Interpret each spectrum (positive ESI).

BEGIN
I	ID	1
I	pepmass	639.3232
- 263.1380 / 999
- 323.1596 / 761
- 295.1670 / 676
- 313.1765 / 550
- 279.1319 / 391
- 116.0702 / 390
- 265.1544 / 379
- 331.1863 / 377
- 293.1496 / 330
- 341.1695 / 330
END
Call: Ion formula probably C30H47N4O11+. (p = 0.64). Retention 3.3 min.
Structure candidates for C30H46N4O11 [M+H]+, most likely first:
  0.14 CC(C)CC(NC(=O)C(NCC(=O)C(O)C(O)C(O)CO)C(C)O)C(=O)NC(Cc1ccccc1)C(=O)N1CCCC1C(=O)O (in silico)
  0.86 not listed
Assigned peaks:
  116.0702 = C5H10NO2+
  263.1380 = C14H19N2O3+
  265.1544 = C14H21N2O3+
  279.1319 = C14H19N2O4+
  293.1496 = C15H21N2O4+
  313.1765 = C15H25N2O5+
  323.1596 = C16H23N2O5+
  331.1863 = C15H27N2O6+
  341.1695 = C16H25N2O6+

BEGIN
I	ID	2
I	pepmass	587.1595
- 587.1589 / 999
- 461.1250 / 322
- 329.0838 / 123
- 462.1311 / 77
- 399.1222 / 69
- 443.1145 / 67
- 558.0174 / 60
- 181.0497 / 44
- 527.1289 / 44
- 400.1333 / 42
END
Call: [M+Na]+ of C23H32O16; a weak lead is Cc1occc(=O)c1OC1OC(COC(=O)CC(C)(O)CC(=O)O)C(O)C(O)C1OC1OCC(O)(CO)C1O or something close to it. Likely class: Saccharolipids. (p = 0.65). Retention 2.7 min.
Structure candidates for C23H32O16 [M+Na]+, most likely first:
  0.65 Cc1occc(=O)c1OC1OC(COC(=O)CC(C)(O)CC(=O)O)C(O)C(O)C1OC1OCC(O)(CO)C1O
  0.35 not listed
Assigned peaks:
  181.0497 = C9H9O4+
  329.0838 = C12H18NaO9+
  443.1145 = C17H24NaO12+
  461.1250 = C17H26NaO13+
  587.1589 = C23H32NaO16+ (precursor)

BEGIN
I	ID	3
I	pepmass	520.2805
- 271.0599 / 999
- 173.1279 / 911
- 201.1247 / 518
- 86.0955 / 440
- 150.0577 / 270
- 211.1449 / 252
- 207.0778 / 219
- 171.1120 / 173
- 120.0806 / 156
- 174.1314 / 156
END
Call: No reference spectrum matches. Formula: undetermined. Fragments with one fitting formula: 120.0806 C8H10N+, 86.0955 C5H12N+. Retention 3.3 min.

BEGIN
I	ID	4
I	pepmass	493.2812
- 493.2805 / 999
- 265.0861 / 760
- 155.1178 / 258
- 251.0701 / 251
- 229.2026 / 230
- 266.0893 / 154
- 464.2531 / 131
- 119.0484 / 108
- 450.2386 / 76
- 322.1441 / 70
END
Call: [M+H]+ of C28H36N4O4; a weak lead is O=C1C2c3cc(ccc3OC2c2ccc(O)cc2)C2CC(O)=NCCCN1CCCCNCCCN2 or something close to it. Likely class: 2-arylbenzofuran flavonoids. (p = 0.51). Retention 3.0 min.
Structure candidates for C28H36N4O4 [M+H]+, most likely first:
  0.35 O=C1C2c3cc(ccc3OC2c2ccc(O)cc2)C2CC(O)=NCCCN1CCCCNCCCN2
  0.12 O=C1CC2NCCCNCCCCN(CCCN1)C(=O)C=Cc1ccc(O)c(c1)Oc1ccc2cc1
  0.11 O=C1CC2NCCCNCCCCN(CCCN1)C(=O)C1c3c(cccc32)OC1c1ccc(O)cc1
  0.06 O=C1CC2NCCCCNCCCN(CCCN1)C(=O)C1c3cc2ccc3OC1c1ccc(O)cc1
  0.36 not listed
Assigned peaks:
  119.0484 = C8H7O+
  155.1178 = C8H15N2O+
  229.2026 = C11H25N4O+
  251.0701 = C16H11O3+
  265.0861 = C17H13O3+
  322.1441 = C20H20NO3+
  450.2386 = C26H32N3O4+ loss of C2H5N
  464.2531 = C27H34N3O4+ loss of CH3N
  493.2805 = C28H37N4O4+ (precursor)

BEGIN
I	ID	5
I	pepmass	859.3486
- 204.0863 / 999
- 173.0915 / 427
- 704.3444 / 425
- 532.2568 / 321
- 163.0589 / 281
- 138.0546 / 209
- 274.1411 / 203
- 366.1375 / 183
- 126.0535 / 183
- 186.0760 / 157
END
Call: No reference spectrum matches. Formula: undetermined. Fragments with one fitting formula: 173.0915 C7H13N2O3+, 138.0546 C7H8NO2+. Retention 0.9 min.

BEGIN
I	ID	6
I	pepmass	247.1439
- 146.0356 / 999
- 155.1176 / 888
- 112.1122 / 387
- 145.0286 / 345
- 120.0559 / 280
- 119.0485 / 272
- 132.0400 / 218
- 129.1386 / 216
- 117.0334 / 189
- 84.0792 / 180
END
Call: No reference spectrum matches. Tentative formulas, best first: C14H19N2O2+ (score 0.74, explains 72%). Under C14H19N2O2+: fragments: 155.1176 C8H15N2O+, 145.0286 C9H5O2+, 119.0485 C8H7O+, 117.0334 C8H5O+, 112.1122 C7H14N+. Retention 3.0 min.

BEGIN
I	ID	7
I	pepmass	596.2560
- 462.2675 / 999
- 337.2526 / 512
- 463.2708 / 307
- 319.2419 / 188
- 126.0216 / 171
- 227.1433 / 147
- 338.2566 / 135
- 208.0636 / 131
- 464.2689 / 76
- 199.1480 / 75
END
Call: [M+H]+ of C26H45NO10S2; a weak lead is 3-Sulfocholyltaurine, CC(CCC(=O)NCCS(=O)(=O)O)C1CCC2C3C(O)CC4CC(OS(=O)(=O)O)CCC4(C)C3CC(O)C12C or something close to it. (p = 0.53). Retention 3.9 min.
Structure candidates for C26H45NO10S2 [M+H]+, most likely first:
  0.40 3-Sulfocholyltaurine, CC(CCC(=O)NCCS(=O)(=O)O)C1CCC2C3C(O)CC4CC(OS(=O)(=O)O)CCC4(C)C3CC(O)C12C
  0.13 CC(CCC(=O)NCCS(=O)(=O)O)C1CCC2C3C(OS(=O)(=O)O)CC4CC(O)CCC4(C)C3CC(O)C12C
  0.06 CC(CCC(=O)NCCS(=O)(=O)O)C1CCC2C3C(OS(=O)(=O)O)C(O)C4CC(O)CCC4(C)C3CCC12C
  0.41 not listed
Assigned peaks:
  126.0216 = C2H8NO3S+
  199.1480 = C15H19+
  208.0636 = C7H14NO4S+
  227.1433 = C16H19O+
  319.2419 = C24H31+
  337.2526 = C24H33O+

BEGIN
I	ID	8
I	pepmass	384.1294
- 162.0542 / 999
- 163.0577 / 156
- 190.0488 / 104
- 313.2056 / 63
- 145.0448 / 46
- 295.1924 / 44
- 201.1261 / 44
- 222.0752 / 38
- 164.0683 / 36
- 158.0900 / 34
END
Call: Ion C17H22NO9+, likely [M+H]+ of C17H21NO9; structure open. (p = 0.72). Retention 2.8 min.
Assigned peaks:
  162.0542 = C9H8NO2+
  190.0488 = C10H8NO3+
  201.1261 = C14H17O+

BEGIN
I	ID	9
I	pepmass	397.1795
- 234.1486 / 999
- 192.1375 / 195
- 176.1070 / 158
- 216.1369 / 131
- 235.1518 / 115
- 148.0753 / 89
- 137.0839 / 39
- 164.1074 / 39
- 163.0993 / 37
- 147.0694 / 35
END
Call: Ion formula probably C19H29N2O5S+. (p = 0.56). Retention 3.6 min.
Assigned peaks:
  148.0753 = C9H10NO+
  176.1070 = C11H14NO+
  192.1375 = C12H18NO+
  216.1369 = C14H18NO+
  234.1486 = C14H20NO2+

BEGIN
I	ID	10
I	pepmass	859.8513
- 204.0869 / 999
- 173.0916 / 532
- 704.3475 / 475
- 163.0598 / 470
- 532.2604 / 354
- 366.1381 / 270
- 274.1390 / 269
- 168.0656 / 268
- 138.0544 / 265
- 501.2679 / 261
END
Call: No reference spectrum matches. Formula: undetermined. Fragments with one fitting formula: 173.0916 C7H13N2O3+, 168.0656 C8H10NO3+. Retention 0.9 min.

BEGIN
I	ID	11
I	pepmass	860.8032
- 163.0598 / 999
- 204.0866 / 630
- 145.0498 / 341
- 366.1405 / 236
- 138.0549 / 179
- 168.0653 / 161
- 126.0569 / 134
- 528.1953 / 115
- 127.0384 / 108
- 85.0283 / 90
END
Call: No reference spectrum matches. Formula: undetermined. Fragments with one fitting formula: 168.0653 C8H10NO3+, 138.0549 C7H8NO2+, 85.0283 C4H5O2+. Retention 0.2 min.

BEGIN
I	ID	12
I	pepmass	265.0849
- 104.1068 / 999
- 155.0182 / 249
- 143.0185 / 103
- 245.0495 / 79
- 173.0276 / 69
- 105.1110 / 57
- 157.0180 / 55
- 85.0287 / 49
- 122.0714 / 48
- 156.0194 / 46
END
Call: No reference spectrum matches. Tentative formulas, best first: C9H17N2O5S+ (score 0.18, explains 53%). Fragments with one fitting formula: 104.1068 C5H14NO+. Retention 0.2 min.

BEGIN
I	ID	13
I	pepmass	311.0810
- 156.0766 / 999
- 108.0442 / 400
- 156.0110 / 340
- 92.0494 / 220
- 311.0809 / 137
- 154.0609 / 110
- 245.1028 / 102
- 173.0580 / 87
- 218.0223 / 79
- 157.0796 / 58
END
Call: Likely Sulfadimethoxine, COc1cc(NS(=O)(=O)c2ccc(N)cc2)nc(OC)n1 (C12H14N4O4S, [M+H]+). (p = 0.79). Retention 3.8 min.
Structure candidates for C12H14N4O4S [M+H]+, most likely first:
  0.79 Sulfadimethoxine, COc1cc(NS(=O)(=O)c2ccc(N)cc2)nc(OC)n1
  0.09 sulphamoprine, COc1cc(OC)nc(NS(=O)(=O)c2ccc(N)cc2)n1
  0.05 Sulfadoxine, COc1ncnc(NS(=O)(=O)c2ccc(N)cc2)c1OC
  0.07 not listed
Assigned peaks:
  92.0494 = C6H6N+ (piece *c1ccc(N)cc1)
  108.0442 = C6H6NO+
  154.0609 = C6H8N3O2+ (piece *Nc1cc(OC)nc(OC)n1)
  156.0110 = C6H6NO2S+ (piece *S(=O)(=O)c1ccc(N)cc1)
  156.0766 = C6H10N3O2+ (piece *Nc1cc(OC)nc(OC)n1)
  218.0223 = C6H8N3O4S+ (piece *S(=O)(=O)Nc1cc(OC)nc(OC)n1)
  245.1028 = C12H13N4O2+ loss of H2O2S
  311.0809 = C12H15N4O4S+ (precursor)

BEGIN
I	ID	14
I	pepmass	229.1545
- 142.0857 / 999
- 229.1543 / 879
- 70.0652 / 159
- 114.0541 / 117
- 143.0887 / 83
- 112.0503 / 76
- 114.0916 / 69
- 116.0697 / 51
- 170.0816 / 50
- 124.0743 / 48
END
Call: [M]+ of C11H21N2O3; best candidate, uncertain: Tmap, CC(C(=O)N1CCCC1C(=O)[O-])[N+](C)(C)C. (p = 0.67). Retention 0.3 min.
Structure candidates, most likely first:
  0.67 Tmap, CC(C(=O)N1CCCC1C(=O)[O-])[N+](C)(C)C as [M]+
  0.03 C[N+](C)(C)CCC(=O)N1CCCC1C(=O)O as [M]+ (in silico)
  0.30 not listed
Assigned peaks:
  70.0652 = C4H8N+
  114.0541 = C5H8NO2+
  114.0916 = C6H12NO+
  116.0697 = C5H10NO2+
  142.0857 = C7H12NO2+ loss of C4H9NO
  170.0816 = C8H12NO3+ loss of C3H9N
  229.1543 = C11H21N2O3+ (precursor)

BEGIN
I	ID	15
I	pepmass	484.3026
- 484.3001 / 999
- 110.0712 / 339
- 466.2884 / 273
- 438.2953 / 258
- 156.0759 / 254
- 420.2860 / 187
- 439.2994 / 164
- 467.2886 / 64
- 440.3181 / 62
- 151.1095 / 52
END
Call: Ion formula probably C24H42N3O7+. A better scan would help confirm this. (p = 0.71). Retention 3.8 min.
Assigned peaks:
  110.0712 = C5H8N3+
  151.1095 = C8H13N3+•
  156.0759 = C6H10N3O2+
  420.2860 = C23H38N3O4+ loss of CH2O2 + H2O
  438.2953 = C23H40N3O5+ loss of CH2O2
  466.2884 = C24H40N3O6+ loss of H2O
  484.3001 = C24H42N3O7+ (precursor)

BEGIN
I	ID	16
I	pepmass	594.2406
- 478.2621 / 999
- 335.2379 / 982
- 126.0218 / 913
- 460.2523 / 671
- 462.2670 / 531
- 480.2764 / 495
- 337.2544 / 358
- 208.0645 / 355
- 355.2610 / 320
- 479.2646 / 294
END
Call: Ion C26H44NO10S2+, likely [M+H]+ of C26H43NO10S2; structure open. Likely class: Steroids and steroid derivatives. (p = 0.79). Retention 3.8 min.
Structure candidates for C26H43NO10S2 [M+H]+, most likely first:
  0.04 CC(CCC(=O)NCCS(=O)(=O)O)C1CCC2C3C(=O)CC4CC(OS(=O)(=O)O)CCC4(C)C3CC(O)C12C (in silico)
  0.03 CC(CCC(=O)NCCS(=O)(=O)O)C1CCC2C3C(OS(=O)(=O)O)CC4CC(=O)CCC4(C)C3CC(O)C12C (in silico)
  0.03 CC(CCC(=O)NCCS(=O)(=O)O)C1CCC2C3C(O)CC4CC(=O)CCC4(C)C3CC(OS(=O)(=O)O)C12C (in silico)
  0.90 not listed
Assigned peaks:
  126.0218 = C2H8NO3S+
  335.2379 = C21H35OS+
  337.2544 = C21H37OS+
  355.2610 = C24H35O2+
  480.2764 = C22H42NO10+

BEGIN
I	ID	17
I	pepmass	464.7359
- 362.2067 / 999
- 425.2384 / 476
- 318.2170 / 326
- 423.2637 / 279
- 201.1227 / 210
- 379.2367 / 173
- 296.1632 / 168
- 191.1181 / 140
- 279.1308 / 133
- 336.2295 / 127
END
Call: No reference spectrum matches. Formula: undetermined. Retention 2.6 min.

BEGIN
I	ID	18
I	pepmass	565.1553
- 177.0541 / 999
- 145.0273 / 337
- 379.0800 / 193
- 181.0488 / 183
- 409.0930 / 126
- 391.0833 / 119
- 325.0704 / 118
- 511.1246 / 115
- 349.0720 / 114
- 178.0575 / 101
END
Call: Ion C26H29O14+, likely [M+H]+ of C26H28O14; structure open. (p = 0.89). Retention 3.0 min.
Assigned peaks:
  145.0273 = C9H5O2+
  177.0541 = C10H9O3+
  181.0488 = C9H9O4+
  325.0704 = C18H13O6+
  511.1246 = C26H23O11+ loss of 3 H2O

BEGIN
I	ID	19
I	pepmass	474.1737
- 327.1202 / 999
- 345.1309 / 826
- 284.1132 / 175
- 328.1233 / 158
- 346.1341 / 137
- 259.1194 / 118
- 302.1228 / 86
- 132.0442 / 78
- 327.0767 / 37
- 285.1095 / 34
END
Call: Likely Folinic acid, Nc1nc(=O)c2c([nH]1)NCC(CNc1ccc(C(=O)NC(CCC(=O)O)C(=O)O)cc1)N2C=O (C20H23N7O7, [M+H]+). (p = 0.75). Retention 1.1 min.
Structure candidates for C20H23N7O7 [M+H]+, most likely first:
  0.75 Folinic acid, Nc1nc(=O)c2c([nH]1)NCC(CNc1ccc(C(=O)NC(CCC(=O)O)C(=O)O)cc1)N2C=O
  0.05 CN1C(=O)c2nc(N)nc(=O)n2CC1CNc1ccc(C(=O)NC(CCC(=O)O)C(=O)O)cc1
  0.03 10-Formyltetrahydrofolate, Nc1nc2c(c(=O)[nH]1)NC(CN(C=O)c1ccc(C(=O)NC(CCC(=O)O)C(=O)O)cc1)CN2
  0.17 not listed
Assigned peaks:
  132.0442 = C8H6NO+

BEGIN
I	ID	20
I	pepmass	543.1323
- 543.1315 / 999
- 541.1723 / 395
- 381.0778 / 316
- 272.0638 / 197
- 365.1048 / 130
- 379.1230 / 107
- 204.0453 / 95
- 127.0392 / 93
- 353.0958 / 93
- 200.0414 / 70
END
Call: Ion C21H28NaO15+, likely [M+Na]+ of C21H28O15; structure open. A better scan would help confirm this. (p = 0.84). Retention 0.3 min.
Assigned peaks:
  127.0392 = C6H7O3+
  272.0638 = C13H13NaO5+•
  379.1230 = C15H23O11+
  381.0778 = C15H18NaO10+
  543.1315 = C21H28NaO15+ (precursor)

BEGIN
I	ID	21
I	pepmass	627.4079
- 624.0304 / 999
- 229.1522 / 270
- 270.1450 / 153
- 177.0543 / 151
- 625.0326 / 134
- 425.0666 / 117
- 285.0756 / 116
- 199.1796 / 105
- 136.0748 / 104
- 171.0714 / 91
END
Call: Ion formula C30H55N6O8+; adduct and structure open. A better scan would help confirm this. Some main peaks are unassigned, so the spectrum may be mixed. Retention 3.5 min.

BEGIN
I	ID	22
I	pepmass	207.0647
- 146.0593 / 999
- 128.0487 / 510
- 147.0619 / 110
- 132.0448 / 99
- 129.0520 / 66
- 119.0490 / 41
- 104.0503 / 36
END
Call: Probably not a sample metabolite as such: calcium adduct ion, CaC5H15N2O4+. (p = 0.69). Retention 3.4 min.

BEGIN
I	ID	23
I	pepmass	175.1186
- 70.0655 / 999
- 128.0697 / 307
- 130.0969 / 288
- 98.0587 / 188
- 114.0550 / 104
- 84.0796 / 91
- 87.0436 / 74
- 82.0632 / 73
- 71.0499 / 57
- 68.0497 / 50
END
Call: Ion C6H15N4O2+, likely [M+H]+ of C6H14N4O2; structure open. (p = 0.85). Retention 0.2 min.
Structure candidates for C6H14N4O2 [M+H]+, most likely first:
  0.28 Arginine, NC(N)=NCCCC(N)C(=O)O
  0.72 not listed
Assigned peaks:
  68.0497 = C4H6N+
  70.0655 = C4H8N+
  71.0499 = C4H7O+
  84.0796 = C5H10N+ loss of CH5N3O2
  87.0436 = C4H7O2+ loss of C2H8N4
  114.0550 = C5H8NO2+ loss of CH7N3
  130.0969 = C5H12N3O+ loss of CH3NO

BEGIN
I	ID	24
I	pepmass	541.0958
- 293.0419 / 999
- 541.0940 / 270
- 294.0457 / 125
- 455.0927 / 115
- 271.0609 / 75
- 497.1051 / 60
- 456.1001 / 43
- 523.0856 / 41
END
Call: Likely Malonylgenistin, O=C(O)CC(=O)OCC1OC(Oc2cc(O)c3c(=O)c(-c4ccc(O)cc4)coc3c2)C(O)C(O)C1O or a close isomer (C24H22O13, [M+Na]+). (p = 0.75). Retention 3.7 min.
Structure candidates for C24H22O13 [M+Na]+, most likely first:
  0.23 Malonylgenistin, O=C(O)CC(=O)OCC1OC(Oc2cc(O)c3c(=O)c(-c4ccc(O)cc4)coc3c2)C(O)C(O)C1O
  0.16 O=C(O)CC(=O)OCC1OC(Oc2cc(O)c3c(=O)cc(-c4ccc(O)cc4)oc3c2)C(O)C(O)C1O
  0.61 not listed
Assigned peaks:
  293.0419 = C15H10NaO5+
  455.0927 = C21H20NaO10+ loss of C3H2O3
  497.1051 = C23H22NaO11+ loss of CO2
  523.0856 = C24H20NaO12+ loss of H2O
  541.0940 = C24H22NaO13+ (precursor)

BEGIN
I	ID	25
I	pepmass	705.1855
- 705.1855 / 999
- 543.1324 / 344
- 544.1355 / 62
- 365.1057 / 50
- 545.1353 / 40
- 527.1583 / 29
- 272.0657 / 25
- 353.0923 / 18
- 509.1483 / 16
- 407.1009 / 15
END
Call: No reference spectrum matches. Tentative formulas, best first: C27H38NaO20+ (score 0.10, explains 100%). Mass differences fit C6H10O5 to 543.1324. Retention 0.2 min.

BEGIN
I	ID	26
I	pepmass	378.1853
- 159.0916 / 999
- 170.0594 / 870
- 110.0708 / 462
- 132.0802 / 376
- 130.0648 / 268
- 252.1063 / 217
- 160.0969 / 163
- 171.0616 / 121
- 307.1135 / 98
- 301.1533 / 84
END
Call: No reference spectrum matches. Formula: undetermined. Fragments with one fitting formula: 159.0916 C10H11N2+, 132.0802 C9H10N+, 130.0648 C9H8N+, 110.0708 C5H8N3+. Retention 3.6 min.

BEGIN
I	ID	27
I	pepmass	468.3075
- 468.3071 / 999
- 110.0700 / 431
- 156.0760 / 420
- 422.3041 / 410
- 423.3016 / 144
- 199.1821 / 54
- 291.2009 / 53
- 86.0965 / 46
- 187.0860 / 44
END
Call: Ion C24H42N3O6+, likely [M+H]+ of C24H41N3O6; structure open. A better scan would help confirm this. (p = 0.71). Retention 4.0 min.
Assigned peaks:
  86.0965 = C5H12N+
  110.0700 = C5H8N3+
  156.0760 = C6H10N3O2+
  187.0860 = C11H11N2O+
  468.3071 = C24H42N3O6+ (precursor)

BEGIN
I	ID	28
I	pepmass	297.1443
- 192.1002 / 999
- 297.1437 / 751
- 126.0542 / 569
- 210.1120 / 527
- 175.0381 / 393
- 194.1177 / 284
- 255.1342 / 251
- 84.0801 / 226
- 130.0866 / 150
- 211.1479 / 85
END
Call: Ion C14H21N2O5+, likely [M+H]+ of C14H20N2O5; structure open. (p = 0.95). Retention 0.7 min.
Structure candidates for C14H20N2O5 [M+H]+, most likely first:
  0.09 CC(=O)NC(CCCCn1cc(O)c(=O)cc1C)C(=O)O (in silico)
  0.05 CC(=O)NC(CCCCn1ccc(=O)c(O)c1C)C(=O)O (in silico)
  0.86 not listed
Assigned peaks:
  84.0801 = C5H10N+
  126.0542 = C6H8NO2+
  130.0866 = C6H12NO2+
  194.1177 = C11H16NO2+
  210.1120 = C11H16NO3+ loss of C3H5NO2
  255.1342 = C12H19N2O4+ loss of C2H2O
  297.1437 = C14H21N2O5+ (precursor)

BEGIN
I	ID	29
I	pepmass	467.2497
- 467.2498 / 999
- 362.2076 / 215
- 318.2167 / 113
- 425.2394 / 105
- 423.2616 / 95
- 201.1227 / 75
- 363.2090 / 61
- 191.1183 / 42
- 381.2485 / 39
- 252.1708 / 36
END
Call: Ion formula probably C22H35N4O7+. (p = 0.58). Retention 2.6 min.
Structure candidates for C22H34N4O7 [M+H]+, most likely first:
  0.23 CC(=O)NC(CCCCN=c1ccn(CCCCC(NC(C)=O)C(=O)O)c(C)c1O)C(=O)O
  0.77 not listed
Assigned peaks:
  191.1183 = C11H15N2O+
  201.1227 = C9H17N2O3+
  252.1708 = C13H22N3O2+
  318.2167 = C18H28N3O2+
  381.2485 = C19H33N4O4+ loss of C3H2O3
  425.2394 = C20H33N4O6+ loss of C2H2O
  467.2498 = C22H35N4O7+ (precursor)

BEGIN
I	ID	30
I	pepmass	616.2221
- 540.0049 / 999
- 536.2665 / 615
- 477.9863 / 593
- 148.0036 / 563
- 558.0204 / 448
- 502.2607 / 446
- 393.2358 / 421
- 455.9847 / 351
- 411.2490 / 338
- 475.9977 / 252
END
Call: Ion formula probably C26H43NNaO10S2+. Retention 3.8 min.

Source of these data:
Organism or sample type: Mus musculus
Instrument: maXis
Method: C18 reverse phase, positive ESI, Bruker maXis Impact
Time: day 0
Treatment: Salmonella infection
Extract: 50% methanol
Health: healthy
Sex: female
Material: feces
Title: SEED - Mouse Fecal Samples
Repository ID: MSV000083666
